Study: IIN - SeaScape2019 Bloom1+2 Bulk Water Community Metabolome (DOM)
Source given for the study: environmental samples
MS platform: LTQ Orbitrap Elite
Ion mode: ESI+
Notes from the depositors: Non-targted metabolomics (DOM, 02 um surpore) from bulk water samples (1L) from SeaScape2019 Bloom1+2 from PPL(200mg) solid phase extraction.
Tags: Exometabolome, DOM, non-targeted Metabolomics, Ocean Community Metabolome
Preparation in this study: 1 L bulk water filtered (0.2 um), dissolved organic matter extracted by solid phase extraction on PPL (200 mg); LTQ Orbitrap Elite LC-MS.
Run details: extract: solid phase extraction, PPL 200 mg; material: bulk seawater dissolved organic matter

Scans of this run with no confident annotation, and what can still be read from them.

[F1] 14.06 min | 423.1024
87.923 56 / 89.060 120 C4H9O2+ /
93.070 67 C7H9+ / 95.086 74 C7H11+ /
107.086 90 C8H11+ / 113.059 192 C6H9O2+ /
114.063 100 / 121.102 69 C9H13+ /
123.081 74 C8H11O+ / 123.117 138 C9H15+ /
133.087 71 / 133.101 87 C10H13+ /
135.117 91 C10H15+ / 139.075 49 C8H11O2+ /
147.117 78 C11H15+ / 149.024 80 C8H5O3+ /
149.097 69 / 157.102 93 /
161.096 93 C11H13O+ / 173.096 74 C12H13O+ /
175.112 86 C12H15O+ / 187.113 69 /
193.049 233 C10H9O4+ / 201.128 96 /
207.065 98 C11H11O4+ / 212.993 66 /
221.133 65 / 225.127 69 C16H17O+ /
229.159 62 / 231.139 67 /
239.145 77 / 271.015 57 /
281.100 83 C14H17O6+ / 386.365 83 /
405.279 132 / 423.104 1000 C21H20NaO8+ (precursor)
ID: Best ion formula, uncertain: C21H20NaO8+. Confidence 0.57.

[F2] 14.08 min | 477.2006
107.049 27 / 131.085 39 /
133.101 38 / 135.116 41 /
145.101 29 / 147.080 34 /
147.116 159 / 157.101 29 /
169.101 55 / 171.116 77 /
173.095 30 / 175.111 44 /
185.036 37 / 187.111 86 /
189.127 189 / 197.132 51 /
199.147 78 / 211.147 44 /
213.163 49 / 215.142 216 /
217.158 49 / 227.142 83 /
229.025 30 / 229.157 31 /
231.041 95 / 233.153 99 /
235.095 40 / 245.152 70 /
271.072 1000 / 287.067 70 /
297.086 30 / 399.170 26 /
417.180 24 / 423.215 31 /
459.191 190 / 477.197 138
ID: Neutral losses: H2O to 459.191. Tentative formulas, best first: C25H34O7P+ 0.77. Top candidate: [M+H]+ of C25H33O7P. Under C25H34O7P+: fragment formulas: 459.191 C25H32O6P+, 287.067 C12H16O6P+, 271.072 C12H16O5P+, 245.152 C16H21O2+, 233.153 C15H21O2+, 231.041 C9H12O5P+, 227.142 C16H19O+, 217.158 C15H21O+, 215.142 C15H19O+, 213.163 C16H21+, 211.147 C16H19+, 199.147 C15H19+, 197.132 C15H17+, 189.127 C13H17O+, 187.111 C13H15O+, 175.111 C12H15O+, 171.116 C13H15+, 169.101 C13H13+, 147.116 C11H15+, 135.116 C10H15+.

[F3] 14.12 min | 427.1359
69.070 104 C5H9+ / 149.023 444 C8H5O3+ /
193.049 551 C10H9O4+ / 194.053 19 /
199.075 61 C13H11O2+ / 207.065 23 /
217.085 337 C13H13O3+ / 261.111 106 C15H17O4+ /
323.147 21 / 341.065 264 C18H13O7+ (C5H10O lost) /
342.068 17 / 359.075 779 C18H15O8+ (C5H8 lost) /
360.078 47 / 401.122 16 /
427.137 1000 C23H23O8+ (precursor)
ID: Likely formula C23H22O8 ([M+H]+, ion C23H23O8+). Confidence 0.82.

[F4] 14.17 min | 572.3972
59.049 192 C3H7O+ / 89.059 20 /
103.075 133 C5H11O2+ / 115.075 45 C6H11O2+ /
117.054 75 C5H9O3+ / 117.090 88 C6H13O2+ /
131.070 1000 C6H11O3+ / 149.022 22 /
163.038 21 / 175.132 33 /
189.112 25 / 193.049 74 C10H9O4+ /
207.065 20 / 217.085 42 C13H13O3+ /
279.122 30 / 283.080 66 /
293.138 47 C16H21O5+ / 323.148 41 /
351.142 266
ID: Best ion formula, uncertain: C27H58NO11+. Confidence 0.51.

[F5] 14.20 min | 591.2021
59.049 9 / 89.060 11 /
133.085 10 / 149.023 95 C8H5O3+ /
193.050 38 C10H9O4+ / 199.075 10 /
207.064 29 C11H11O4+ / 217.085 22 C13H13O3+ /
227.051 10 / 235.095 21 C13H15O4+ /
241.031 113 / 255.084 9 /
257.078 30 / 261.113 9 /
269.065 16 C12H13O7+ / 279.122 90 C15H19O5+ /
295.080 61 C14H15O7+ / 303.767 8 /
309.093 10 / 337.128 11 /
341.064 39 C18H13O7+ / 351.179 144 C19H27O6+ /
373.162 16 / 385.091 69 C20H17O8+ /
403.101 12 / 417.114 12 /
429.120 20 / 471.164 17 C25H27O9+ /
475.120 322 / 489.173 17 C25H29O10+ /
519.179 12 / 533.199 43 C27H33O11+ (C2H2O2 lost) /
591.202 1000 C29H35O13+ (precursor)
ID: Best ion formula, uncertain: C29H35O13+. Another ion of the same compound would help confirm this. Confidence 0.62.

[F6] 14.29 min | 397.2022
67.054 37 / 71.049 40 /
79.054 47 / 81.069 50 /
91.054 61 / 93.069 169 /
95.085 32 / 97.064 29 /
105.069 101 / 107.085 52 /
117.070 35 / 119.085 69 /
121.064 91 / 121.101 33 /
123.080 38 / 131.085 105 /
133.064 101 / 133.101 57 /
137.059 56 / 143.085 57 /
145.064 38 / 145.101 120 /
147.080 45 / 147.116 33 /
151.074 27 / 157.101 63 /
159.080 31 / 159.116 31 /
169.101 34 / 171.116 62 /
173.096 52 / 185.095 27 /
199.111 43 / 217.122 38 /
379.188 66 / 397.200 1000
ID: Tentative formulas, best first: C21H33O5S+ 0.77; C24H30ClN2O+ 0.17. Under C21H33O5S+: main product ions: 217.122 C14H17O2+, 199.111 C14H15O+, 185.095 C13H13O+, 173.096 C12H13O+, 171.116 C13H15+, 169.101 C13H13+, 159.116 C12H15+, 159.080 C11H11O+, 157.101 C12H13+, 151.074 C9H11O2+, 147.116 C11H15+, 147.080 C10H11O+, 145.101 C11H13+, 145.064 C10H9O+, 143.085 C11H11+, 137.059 C8H9O2+, 133.101 C10H13+, 133.064 C9H9O+, 131.085 C10H11+, 123.080 C8H11O+, 121.101 C9H13+, 121.064 C8H9O+, 119.085 C9H11+, 117.070 C9H9+, 107.085 C8H11+, 105.069 C8H9+, 97.064 C6H9O+, 95.085 C7H11+, 93.069 C7H9+, 91.054 C7H7+, 81.069 C6H9+, 79.054 C6H7+, 71.049 C4H7O+, 67.054 C5H7+.

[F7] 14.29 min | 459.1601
87.044 9 C4H7O2+ / 89.059 37 C4H9O2+ /
95.086 11 C7H11+ / 107.085 10 C8H11+ /
109.065 9 / 111.080 9 /
119.085 10 C9H11+ / 123.117 11 C9H15+ /
133.086 28 C6H13O3+ / 135.080 9 /
135.117 11 C10H15+ / 145.101 9 C11H13+ /
149.023 11 C8H5O3+ / 149.096 13 C10H13O+ /
159.117 10 C12H15+ / 161.096 10 C11H13O+ /
167.106 11 C10H15O2+ / 173.132 8 /
175.111 10 C12H15O+ / 189.126 10 C13H17O+ /
205.123 13 / 241.001 9 /
245.153 8 / 253.107 9 /
259.012 25 / 321.169 81 C18H25O5+ /
329.055 20 / 343.152 17 C20H23O5+ /
361.161 233 C18H26NaO6+ (C4H2O3 lost) / 373.088 24 C17H18NaO8+ (C5H10O lost) /
379.041 15 / 413.306 15 /
423.292 10 / 441.224 10 /
441.305 17 / 459.160 1000 C22H28NaO9+ (precursor)
ID: Likely formula C22H28O9 ([M+Na]+, ion C22H28NaO9+). Confidence 0.79.
Chance of each structure for C22H28O9 [M+Na]+: CC(C)(CO)COC(=O)c1ccc(C(=O)OCC(C)(C)COC(=O)C=CC(=O)O)cc1 (in silico) 15%; other 85%

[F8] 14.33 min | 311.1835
181.049 27 / 209.116 622 C12H17O3+ /
237.111 1000 C13H17O4+ (C4H10O lost) / 255.122 160 C13H19O5+ (C4H8 lost) /
293.174 35
ID: Likely formula C17H26O5 ([M+H]+, ion C17H27O5+). Confidence 0.83.

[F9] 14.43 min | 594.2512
54.939 62 / 80.082 61 /
117.054 137 C5H9O3+ / 130.108 66 /
149.023 508 C8H5O3+ / 165.855 74 /
193.049 562 C10H9O4+ / 195.859 68 /
199.074 75 C13H11O2+ / 207.241 64 /
217.085 140 C13H13O3+ / 219.096 64 /
234.807 70 / 251.091 112 C13H15O5+ /
255.085 253 C12H15O6+ / 261.110 166 C15H17O4+ /
295.118 72 / 309.097 110 /
323.148 1000 C17H23O6+ / 325.935 71 /
341.064 163 / 351.856 77 /
358.155 80 / 367.108 76 /
385.091 427 / 403.103 147 /
427.141 107 / 443.130 137 /
457.671 85 / 471.163 437 /
473.146 140 / 491.094 79 /
515.190 225 C27H31O10+ (C2H9NO2 lost) / 519.103 78 /
532.402 73
ID: Best ion formula, uncertain: C29H40NO12+. Another ion of the same compound would help confirm this. Confidence 0.79.

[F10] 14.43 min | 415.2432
55.054 97 C4H7+ / 57.070 130 C4H9+ /
59.049 25 / 71.049 64 C4H7O+ /
73.064 64 C4H9O+ / 81.069 42 C6H9+ /
83.085 204 C6H11+ / 98.984 154 H4O4P+ /
99.080 42 C6H11O+ / 101.096 380 C6H13O+ /
116.994 23 / 117.090 52 C6H13O2+ /
124.999 175 C2H6O4P+ / 143.010 1000 C2H8O5P+ /
153.031 24 / 155.010 68 C3H8O5P+ /
169.025 54 C4H10O5P+ / 187.036 55 C4H12O6P+ /
197.057 201 C6H14O5P+ / 199.072 929 C6H16O5P+ /
215.067 36 / 225.087 49 C8H18O5P+ /
243.098 971 C8H20O6P+ / 255.100 41 /
297.145 317 C12H26O6P+ / 299.161 146 C12H28O6P+ /
315.155 52 C12H28O7P+ / 343.187 93 C14H32O7P+ (C4H8O lost) /
397.237 33
ID: Likely formula C18H39O8P ([M+H]+, ion C18H40O8P+). Class: Organic phosphoric acids and derivatives. Confidence 0.98.
Chance of each structure for C18H39O8P [M+H]+: bis(2-butoxyethyl) 2-(3-hydroxybutoxy)ethyl phosphate, CCCCOCCOP(=O)(OCCOCCCC)OCCOCCC(C)O 30%; bis(2-butoxyethyl) 2-(2-hydroxybutoxy)ethyl phosphate, CCCCOCCOP(=O)(OCCOCCCC)OCCOCC(O)CC (in silico) 6%; bis(2-butoxyethyl) 2-(4-hydroxybutoxy)ethyl phosphate, CCCCOCCOP(=O)(OCCOCCCC)OCCOCCCCO 5%; bis(2-butoxyethyl) 2-(1-hydroxybutoxy)ethyl phosphate, CCCCOCCOP(=O)(OCCOCCCC)OCCOC(O)CCC 5%; other 54%

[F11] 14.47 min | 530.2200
59.049 62 C3H7O+ / 69.070 26 /
83.049 64 C5H7O+ / 87.044 24 /
99.007 22 / 101.059 207 C5H9O2+ /
103.039 24 / 115.075 42 C6H11O2+ /
117.054 29 / 117.091 68 C6H13O2+ /
141.090 67 C8H13O2+ / 149.023 601 C8H5O3+ /
150.026 187 / 157.049 146 C7H9O4+ /
159.101 169 C8H15O3+ / 189.054 21 /
193.049 260 C10H9O4+ / 194.053 68 /
207.064 492 C11H11O4+ / 217.085 80 C13H13O3+ /
217.143 104 C11H21O4+ / 218.088 75 /
221.080 52 C12H13O4+ / 261.111 31 /
262.115 29 / 292.116 27 /
305.065 59 / 307.116 161 C16H19O6+ /
342.068 24 / 349.092 36 /
359.075 26 / 360.078 45 /
407.132 1000 / 428.139 51
ID: Likely formula C24H32O12 ([M+NH4]+, ion C24H36NO12+). Confidence 0.82.

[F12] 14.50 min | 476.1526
51.041 26 / 52.964 32 /
69.070 103 C5H9+ / 73.942 29 /
89.060 89 C4H9O2+ / 104.902 29 /
133.086 75 C6H13O3+ / 149.023 857 C8H5O3+ /
151.884 34 / 207.028 328 C10H7O5+ /
211.097 74 / 217.085 153 C13H13O3+ /
235.096 880 C13H15O4+ / 269.205 34 /
293.101 526 C15H17O6+ / 293.724 44 /
383.111 1000 C21H19O7+ (C2H7NO3 lost) / 396.938 39 /
401.121 944 C21H21O8+ (C2H5NO2 lost) / 408.443 35 /
413.233 51 / 427.779 35 /
439.272 60 / 460.961 46
ID: Likely formula C23H22O10 ([M+NH4]+, ion C23H26NO10+). Confidence 0.81.

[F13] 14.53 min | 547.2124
89.059 24 C4H9O2+ / 103.038 11 C4H7O3+ /
133.085 14 C6H13O3+ / 138.127 10 /
139.111 12 C9H15O+ / 145.101 11 C11H13+ /
149.023 133 C8H5O3+ / 156.102 11 /
165.091 11 C10H13O2+ / 189.054 52 C11H9O3+ /
193.049 11 C10H9O4+ / 207.064 173 C11H11O4+ /
213.127 13 C15H17O+ / 241.142 10 C13H21O4+ /
247.096 16 C14H15O4+ / 265.106 15 C14H17O5+ /
293.138 25 C16H21O5+ / 307.118 11 /
310.125 10 / 323.148 125 C17H23O6+ /
334.272 13 / 355.079 47 /
363.140 28 C17H24NaO7+ / 367.295 12 /
373.092 10 / 413.122 23 /
417.347 12 / 431.129 35 C20H24NaO9+ /
433.186 11 / 435.358 21 /
449.156 11 / 461.142 90 /
471.166 30 / 489.169 14 /
512.292 16 / 547.212 1000 C26H36NaO11+ (precursor)
ID: Likely formula C26H36O11 ([M+Na]+, ion C26H36NaO11+). Confidence 0.71.

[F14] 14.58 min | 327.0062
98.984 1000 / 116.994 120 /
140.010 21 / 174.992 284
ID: Best ion formula, uncertain: C9H19Cl3O4P+. Class: Organic phosphoric acids and derivatives. Confidence 0.88.
Chance of each structure for C9H18Cl3O4P [M+H]+: Tris(1-chloro-2-propyl)phosphate, CC(CCl)OP(=O)(OC(C)CCl)OC(C)CCl 30%; Tris(2-chloropropyl) phosphate, CC(Cl)COP(=O)(OCC(C)Cl)OCC(C)Cl 4%; other 66%

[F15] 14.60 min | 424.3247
57.033 523 C3H5O+ / 59.049 298 C3H7O+ /
81.069 133 C6H9+ / 97.064 44 C6H9O+ /
99.080 382 C6H11O+ / 101.096 116 C6H13O+ /
115.075 516 C6H11O2+ / 117.091 218 C6H13O2+ /
157.122 1000 C9H17O2+ / 159.137 33 /
175.132 60 C9H19O3+ / 215.164 57 C12H23O3+ /
233.176 20 / 251.186 21 /
257.176 24
ID: Tentatively C=CCOCC(C)OCC(C)OCC(C)OCC(C)OCC(C)OCC(C)O (C21H42O7, [M+NH4]+). Class: Organooxygen compounds. Confidence 0.62.
Chance of each structure for C21H42O7 [M+NH4]+: C=CCOCC(C)OCC(C)OCC(C)OCC(C)OCC(C)OCC(C)O 62%; C=CCOC(C)COC(C)COC(C)COC(C)COC(C)COC(C)CO (in silico) 3%; other 35%

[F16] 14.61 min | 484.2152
52.918 46 / 58.995 54 /
59.049 62 C3H7O+ / 64.000 50 /
69.070 90 C5H9+ / 69.103 49 /
98.080 55 / 99.008 94 C4H3O3+ /
101.059 117 C5H9O2+ / 105.883 48 /
107.049 54 C7H7O+ / 109.065 49 C7H9O+ /
117.054 243 C5H9O3+ / 123.856 54 /
127.872 51 / 145.086 140 C7H13O3+ /
149.023 316 C8H5O3+ / 157.049 369 C7H9O4+ /
163.039 193 C9H7O3+ / 185.081 101 C9H13O4+ /
187.110 51 / 207.065 161 C11H11O4+ /
229.142 1000 C12H21O4+ / 232.096 66 C13H14NO3+ /
235.097 246 / 249.113 87 /
253.108 87 / 263.966 51 /
283.081 271 / 293.138 640 C16H21O5+ /
351.142 81 C18H23O7+ / 377.123 207 /
391.039 53 / 391.137 212 C20H23O8+ (C3H11NO2 lost)
ID: Likely formula C23H30O10 ([M+NH4]+, ion C23H34NO10+). Confidence 0.88.
